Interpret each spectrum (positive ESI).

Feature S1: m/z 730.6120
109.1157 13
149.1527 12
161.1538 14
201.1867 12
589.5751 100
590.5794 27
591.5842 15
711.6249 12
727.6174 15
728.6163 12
Fragments with one fitting formula: 161.1538 C9H21O2+. Elutes at 9.0 min.

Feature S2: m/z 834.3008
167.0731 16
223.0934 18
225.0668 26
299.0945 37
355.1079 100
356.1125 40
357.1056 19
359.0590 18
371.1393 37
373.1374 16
Best ion formula, uncertain: C36H52NO21+. Estimated probability 0.59. Elutes at 10.4 min.
Annotated peaks: 167.0731: C12H9N+• | 299.0945: C20H13NO2+• | 357.1056: C15H19NO9+• | 359.0590: C14H15O11+ | 373.1374: C16H23NO9+•

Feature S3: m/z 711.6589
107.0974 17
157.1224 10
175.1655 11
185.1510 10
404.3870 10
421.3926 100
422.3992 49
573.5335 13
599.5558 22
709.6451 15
Fragments with one fitting formula: 157.1224 C9H17O2+. Candidate ion formulas, none certain: C43H87N2O5+, score 0.16. Elutes at 9.4 min.

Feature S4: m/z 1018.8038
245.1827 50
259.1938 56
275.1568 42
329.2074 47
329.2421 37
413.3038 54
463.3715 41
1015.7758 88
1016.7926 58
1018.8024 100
Not annotated. Elutes at 8.2 min.

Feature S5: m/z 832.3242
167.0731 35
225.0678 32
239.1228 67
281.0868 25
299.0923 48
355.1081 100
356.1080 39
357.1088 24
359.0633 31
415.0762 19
Best ion formula, uncertain: C37H54NO20+. Estimated probability 0.54. Elutes at 10.6 min.
Annotated peaks: 167.0731: C12H9N+• | 281.0868: C10H17O9+ | 299.0923: C17H15O5+ | 356.1080: C26H14NO+ | 359.0633: C17H13NO8+•

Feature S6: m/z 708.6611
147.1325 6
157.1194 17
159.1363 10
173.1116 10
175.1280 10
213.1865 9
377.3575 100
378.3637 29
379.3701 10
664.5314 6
Best ion formula, uncertain: C48H86NO2+. This scan alone may not settle the call. Much of the strong signal is not assigned to this ion. Elutes at 10.1 min.

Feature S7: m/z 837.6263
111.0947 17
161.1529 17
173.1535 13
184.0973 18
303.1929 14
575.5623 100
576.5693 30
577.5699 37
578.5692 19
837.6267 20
Fragments with one fitting formula: 161.1529 C9H21O2+. Elutes at 8.0 min.

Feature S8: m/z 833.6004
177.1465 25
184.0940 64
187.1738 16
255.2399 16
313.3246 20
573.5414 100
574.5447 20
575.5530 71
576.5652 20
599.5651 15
A weak lead: PS 38:2, C44H82NO10P, [M+NH4]+. Elutes at 7.5 min.

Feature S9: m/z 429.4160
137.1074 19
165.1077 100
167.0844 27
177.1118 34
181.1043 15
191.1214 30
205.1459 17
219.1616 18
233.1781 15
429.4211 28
Fragments with one fitting formula: 137.1074 C8H13N2+. Elutes at 9.3 min.

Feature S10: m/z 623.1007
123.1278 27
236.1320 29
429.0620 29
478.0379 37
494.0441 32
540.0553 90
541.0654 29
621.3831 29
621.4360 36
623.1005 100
Best ion formula, uncertain: C23H28BrN8O6S+. Estimated probability 0.57. Elutes at 11.8 min.
Annotated peaks: 236.1320: C10H22NO3S+ | 540.0553: C20H23BrN5O6S+ (C3H5N3 lost) | 623.1005: C23H28BrN8O6S+ (precursor)

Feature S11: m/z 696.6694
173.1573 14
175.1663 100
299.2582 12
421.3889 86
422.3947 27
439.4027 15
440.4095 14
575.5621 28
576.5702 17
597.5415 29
No annotation. Elutes at 10.3 min.

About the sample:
Instrument: maXis
Run type: blank
Method: maXis Q-TOF, C18, positive ESI
Study: 3DAtta texana fungus garden
MassIVE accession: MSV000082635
